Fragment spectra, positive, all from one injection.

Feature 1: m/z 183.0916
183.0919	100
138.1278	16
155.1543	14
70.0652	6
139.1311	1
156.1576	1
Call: Unassigned. Retention 279 s.

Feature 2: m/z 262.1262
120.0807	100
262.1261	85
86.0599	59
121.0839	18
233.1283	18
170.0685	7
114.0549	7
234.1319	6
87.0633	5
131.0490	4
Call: Tentatively cyclo(tyrosyl-prolyl), O=C1NC(Cc2ccc(O)cc2)C(=O)N2CCCC12 or a related isomer (C14H16N2O3, [M+H]+). The selected precursor is its M+1 isotope peak. Retention 279 s.

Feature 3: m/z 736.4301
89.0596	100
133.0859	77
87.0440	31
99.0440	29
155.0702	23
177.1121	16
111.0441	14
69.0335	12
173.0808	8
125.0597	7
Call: Ion C32H66NO17+, likely [M+NH4]+ of C32H62O17; structure open. Retention 280 s.
Candidates for C32H62O17 [M+NH4]+, with the chance of each: OCCOCCOCCOCCOCCOCCOCCOC1COC2C(OCCOCCOCCOCCOCCOCCO)COC12 (in silico) (0.12); something else (0.88)

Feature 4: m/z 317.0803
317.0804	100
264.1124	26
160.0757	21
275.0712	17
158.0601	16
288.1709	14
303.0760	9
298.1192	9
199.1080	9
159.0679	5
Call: Unassigned. Retention 280 s.

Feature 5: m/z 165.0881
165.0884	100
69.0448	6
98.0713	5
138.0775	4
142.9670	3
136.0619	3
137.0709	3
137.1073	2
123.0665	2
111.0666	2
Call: Ion C6H9N6+, likely [M+H]+ of C6H8N6; structure open. Retention 281 s.

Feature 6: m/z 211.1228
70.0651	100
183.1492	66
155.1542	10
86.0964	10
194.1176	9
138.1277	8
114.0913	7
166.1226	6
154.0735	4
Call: Tentative composition C14H15N2+. Retention 284 s.

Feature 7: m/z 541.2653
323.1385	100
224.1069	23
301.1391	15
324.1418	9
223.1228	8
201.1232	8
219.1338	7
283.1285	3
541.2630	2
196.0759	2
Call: Formula candidates: C28H37N4O7+ 0.10. Retention 284 s.

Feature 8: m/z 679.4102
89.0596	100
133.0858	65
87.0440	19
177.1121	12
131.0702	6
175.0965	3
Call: [M+H]+ of C30H62O16, probably HO-PEG15-OH, OCCOCCOCCOCCOCCOCCOCCOCCOCCOCCOCCOCCOCCOCCOCCO. Likely class: Organooxygen compounds. Retention 285 s.
Candidates for C30H62O16 [M+H]+, with the chance of each: HO-PEG15-OH, OCCOCCOCCOCCOCCOCCOCCOCCOCCOCCOCCOCCOCCOCCOCCO (0.86); something else (0.14)

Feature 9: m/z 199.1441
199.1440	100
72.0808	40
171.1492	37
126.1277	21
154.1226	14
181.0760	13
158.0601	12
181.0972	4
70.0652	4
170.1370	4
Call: Ion C10H19N2O2+, likely [M+H]+ of C10H18N2O2; structure open. Likely class: Carboxylic acids and derivatives. Retention 287 s.
Candidates for C10H18N2O2 [M+H]+, with the chance of each: 3,6-Diisopropylpiperazine-2,5-dione, CC(C)C1NC(=O)C(C(C)C)NC1=O (0.31); something else (0.69)

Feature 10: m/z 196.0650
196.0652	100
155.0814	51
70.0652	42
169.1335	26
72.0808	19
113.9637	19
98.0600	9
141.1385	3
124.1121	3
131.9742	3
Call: By mass alone: 72.0808 C4H10N+, 70.0652 C4H8N+. Commonly read as 70.0652 (proline immonium), though other structures fit. Retention 291 s.

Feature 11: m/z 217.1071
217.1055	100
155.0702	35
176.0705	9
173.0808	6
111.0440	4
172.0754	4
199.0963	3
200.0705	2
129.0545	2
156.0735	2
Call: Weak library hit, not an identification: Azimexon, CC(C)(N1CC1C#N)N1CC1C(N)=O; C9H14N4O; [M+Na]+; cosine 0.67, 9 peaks. Formula candidates: C10H17O5+ 0.82. Top candidate: [M+H]+ of C10H16O5. By mass alone: 111.0440 C6H7O2+. Retention 292 s.

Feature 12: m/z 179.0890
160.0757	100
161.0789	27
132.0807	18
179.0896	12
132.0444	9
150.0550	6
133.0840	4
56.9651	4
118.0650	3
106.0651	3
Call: Ion C10H12NO2+, likely [M+H]+ of C10H11NO2; structure open. The selected precursor is its M+1 isotope peak. Retention 299 s.

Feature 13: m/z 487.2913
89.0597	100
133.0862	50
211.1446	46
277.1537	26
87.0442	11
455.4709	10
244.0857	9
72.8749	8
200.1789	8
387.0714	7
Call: By mass alone: 133.0862 C6H13O3+, 89.0597 C4H9O2+, 87.0442 C4H7O2+. Commonly read as 133.0862 (polyethylene glycol unit), 89.0597 (polyethylene glycol unit), though other structures fit. Retention 303 s.

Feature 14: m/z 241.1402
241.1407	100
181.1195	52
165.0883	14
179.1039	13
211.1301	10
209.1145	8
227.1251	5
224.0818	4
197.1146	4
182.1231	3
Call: Losses from the precursor: CH2O to 211.1301, CH4O to 209.1145, C2H4O2 to 181.1195. Retention 305 s.

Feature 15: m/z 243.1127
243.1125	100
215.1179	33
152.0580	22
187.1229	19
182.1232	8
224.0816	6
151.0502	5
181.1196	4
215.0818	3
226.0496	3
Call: Ion C14H15N2O2+, likely [M+H]+ of C14H14N2O2; structure open. Retention 307 s.

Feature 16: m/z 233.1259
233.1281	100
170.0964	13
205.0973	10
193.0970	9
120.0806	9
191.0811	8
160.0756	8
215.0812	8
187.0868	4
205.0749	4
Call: By mass alone: 120.0806 C8H10N+. Commonly read as 120.0806 (phenylalanine immonium), though other structures fit. Retention 308 s.

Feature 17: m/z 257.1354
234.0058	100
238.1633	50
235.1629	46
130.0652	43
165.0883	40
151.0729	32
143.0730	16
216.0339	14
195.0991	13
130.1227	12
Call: By mass alone: 130.0652 C9H8N+. Commonly read as 130.0652 (indole methylene), though other structures fit. Retention 308 s.

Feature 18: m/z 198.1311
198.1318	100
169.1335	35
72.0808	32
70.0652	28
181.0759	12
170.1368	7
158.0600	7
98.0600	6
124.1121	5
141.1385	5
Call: By mass alone: 124.1121 C8H14N+, 72.0808 C4H10N+, 70.0652 C4H8N+. Commonly read as 70.0652 (proline immonium), though other structures fit. Retention 312 s.

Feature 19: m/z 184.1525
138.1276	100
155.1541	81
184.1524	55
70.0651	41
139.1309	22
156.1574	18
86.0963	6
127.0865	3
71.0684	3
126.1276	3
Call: Tentative composition C10H19N2O+. Likely class: Carboxylic acids and derivatives. The selected precursor is its M+1 isotope peak. Retention 315 s.

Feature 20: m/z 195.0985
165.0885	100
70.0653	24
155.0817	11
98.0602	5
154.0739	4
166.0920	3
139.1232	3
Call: Formula candidates: C7H11N6O+ 0.29. Losses from the precursor: CH2O to 165.0885. By mass alone: 155.0817 C7H11N2O2+. Retention 317 s.

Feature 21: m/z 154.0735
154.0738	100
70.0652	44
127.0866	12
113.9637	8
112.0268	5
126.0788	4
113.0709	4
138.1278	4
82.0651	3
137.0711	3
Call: Losses from the precursor: C3H6 to 112.0268. By mass alone: 137.0711 C7H9N2O+, 113.0709 C5H9N2O+, 82.0651 C5H8N+. Retention 318 s.

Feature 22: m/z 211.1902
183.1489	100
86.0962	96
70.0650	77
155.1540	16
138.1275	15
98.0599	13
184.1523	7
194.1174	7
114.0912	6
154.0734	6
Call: By mass alone: 155.1540 C9H19N2+, 86.0962 C5H12N+, 70.0650 C4H8N+. Commonly read as 86.0962 (leucine or isoleucine immonium), 70.0650 (proline immonium), though other structures fit. Retention 319 s.

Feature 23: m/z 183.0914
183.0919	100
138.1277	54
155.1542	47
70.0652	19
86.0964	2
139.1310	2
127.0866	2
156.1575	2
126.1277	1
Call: Unknown. Retention 321 s.

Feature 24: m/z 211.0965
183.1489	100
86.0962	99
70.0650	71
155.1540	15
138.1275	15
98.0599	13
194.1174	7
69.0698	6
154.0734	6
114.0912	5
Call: By mass alone: 70.0650 C4H8N+, 69.0698 C5H9+. Commonly read as 70.0650 (proline immonium), though other structures fit. Retention 321 s.

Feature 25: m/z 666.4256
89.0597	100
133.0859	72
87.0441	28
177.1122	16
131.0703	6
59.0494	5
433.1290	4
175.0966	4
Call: Ion C29H64NO15+, likely [M+NH4]+ of C29H60O15; structure open. Likely class: Organooxygen compounds. Retention 327 s.
Candidates for C29H60O15 [M+NH4]+, with the chance of each: COCCOCCOCCOCCOCCOCCOCCOCCOCCOCCOCCOCCOCCOCCO (0.16); OCCOCCOCCOCCOCCOCCOCCCOCCOCCOCCOCCOCCOCCOCCO (in silico) (0.06); something else (0.78)

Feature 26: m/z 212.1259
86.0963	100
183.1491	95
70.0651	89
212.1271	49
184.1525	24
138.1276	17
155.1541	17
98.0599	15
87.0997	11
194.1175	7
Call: Tentative composition C11H18NO3+. Retention 327 s.

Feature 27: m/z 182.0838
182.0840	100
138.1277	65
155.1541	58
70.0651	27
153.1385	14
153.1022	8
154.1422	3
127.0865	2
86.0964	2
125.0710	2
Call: No annotation. Retention 328 s.

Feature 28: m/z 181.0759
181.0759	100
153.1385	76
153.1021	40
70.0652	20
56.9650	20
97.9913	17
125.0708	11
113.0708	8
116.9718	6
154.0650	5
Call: Unassigned. Retention 329 s.

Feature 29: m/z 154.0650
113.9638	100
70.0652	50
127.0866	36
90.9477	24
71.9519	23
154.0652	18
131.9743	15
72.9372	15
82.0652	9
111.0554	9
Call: Unknown. Retention 335 s.

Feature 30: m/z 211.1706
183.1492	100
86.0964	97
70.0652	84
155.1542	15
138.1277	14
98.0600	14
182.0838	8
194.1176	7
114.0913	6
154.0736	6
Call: Not annotated. Retention 335 s.

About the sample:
Organism: Micromonospora chokoriensis
Mass spectrometer: Q Exactive
Method: Q Exactive
Extract: Bligh and Dyer extraction, lower layer, methanol reconstituted
Medium: A1 agar
Dataset: Micromonospora DesFerrioxamines
MassIVE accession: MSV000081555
